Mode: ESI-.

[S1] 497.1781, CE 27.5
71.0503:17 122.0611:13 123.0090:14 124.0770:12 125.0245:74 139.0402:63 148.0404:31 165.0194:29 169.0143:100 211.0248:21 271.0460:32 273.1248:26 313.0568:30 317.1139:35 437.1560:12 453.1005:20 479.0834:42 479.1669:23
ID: Ranked ion formulas (unconfirmed): C22H29N2O11- (score 0.79, explains 81%). If right, neutral C22H30N2O11, [M-H]-. Under C22H29N2O11-: fragments: 479.1669 C22H27N2O10-, 317.1139 C16H17N2O5-, 313.0568 C13H13O9-, 273.1248 C15H17N2O3-, 271.0460 C11H11O8-, 211.0248 C9H7O6-, 169.0143 C7H5O5-, 165.0194 C8H5O4-, 148.0404 C8H6NO2-, 139.0402 C7H7O3-, 125.0245 C6H5O3-, 124.0770 C7H10NO-, 122.0611 C7H8NO-, 71.0503 C4H7O-. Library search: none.

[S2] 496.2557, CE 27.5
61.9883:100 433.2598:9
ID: Ranked ion formulas (unconfirmed): C25H38NO9- (score 0.85, explains 93%). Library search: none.

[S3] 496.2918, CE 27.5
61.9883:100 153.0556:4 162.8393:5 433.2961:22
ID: Best ion formula, uncertain: C26H42NO8-. Confidence 0.81.
Peaks:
153.0556 C8H9O3-

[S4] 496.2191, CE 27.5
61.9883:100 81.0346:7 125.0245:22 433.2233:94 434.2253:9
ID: Low-mass fragments fit 125.0245 C6H5O3-, 81.0346 C5H5O-. No confident formula. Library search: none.

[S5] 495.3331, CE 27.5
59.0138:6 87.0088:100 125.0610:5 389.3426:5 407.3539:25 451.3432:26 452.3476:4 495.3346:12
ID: C28H47O7-; most likely C28H48O7 as [M-H]-. No structure assigned. Confidence 0.87.
Peaks:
59.0138 C2H3O2-
87.0088 C3H3O3-
125.0610 C7H9O2-
389.3426 C26H45O2- loss of C2H2O5
407.3539 C26H47O3- loss of C2O4
451.3432 C27H47O5- loss of CO2
495.3346 C28H47O7- precursor

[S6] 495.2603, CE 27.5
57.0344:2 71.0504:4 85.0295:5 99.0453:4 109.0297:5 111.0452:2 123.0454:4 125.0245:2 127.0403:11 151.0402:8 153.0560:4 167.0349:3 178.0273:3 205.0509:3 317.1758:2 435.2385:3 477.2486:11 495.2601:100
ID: Composition C26H39O9-; not identified further. Confidence 1.00.
Peaks:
57.0344 C3H5O-
71.0504 C4H7O-
85.0295 C4H5O2-
99.0453 C5H7O2-
109.0297 C6H5O2-
111.0452 C6H7O2-
123.0454 C7H7O2-
125.0245 C6H5O3-
127.0403 C6H7O3-
151.0402 C8H7O3-
153.0560 C8H9O3-
167.0349 C8H7O4-
178.0273 C9H6O4-•
205.0509 C11H9O4-
317.1758 C19H25O4- loss of C7H14O5
435.2385 C24H35O7- loss of C2H4O2
495.2601 C26H39O9- precursor

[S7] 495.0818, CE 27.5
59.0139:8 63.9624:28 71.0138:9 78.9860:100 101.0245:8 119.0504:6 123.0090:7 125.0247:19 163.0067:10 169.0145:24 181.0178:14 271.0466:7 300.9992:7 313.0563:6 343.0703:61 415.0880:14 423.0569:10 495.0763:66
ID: Low-mass fragments fit 125.0247 C6H5O3-, 101.0245 C4H5O3-, 71.0138 C3H3O2-, 59.0139 C2H3O2-. No confident formula. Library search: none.

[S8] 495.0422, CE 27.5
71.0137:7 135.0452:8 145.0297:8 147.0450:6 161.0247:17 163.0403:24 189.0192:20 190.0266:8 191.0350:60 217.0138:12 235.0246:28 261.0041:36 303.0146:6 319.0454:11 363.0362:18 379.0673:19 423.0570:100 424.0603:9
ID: C20H15O15-; most likely C20H16O15 as [M-H]-. No structure assigned. Confidence 0.80.
Peaks:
71.0137 C3H3O2-
135.0452 C8H7O2-
145.0297 C9H5O2-
147.0450 C9H7O2-
161.0247 C9H5O3-
163.0403 C9H7O3-
191.0350 C10H7O4-
235.0246 C11H7O6-
363.0362 C16H11O10- loss of C4H4O5
379.0673 C17H15O10- loss of C3O5
423.0570 C18H15O12- loss of C2O3

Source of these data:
Organism listed for the study: Syzygium hancei
Mass spectrometer: Q Exactive
Study: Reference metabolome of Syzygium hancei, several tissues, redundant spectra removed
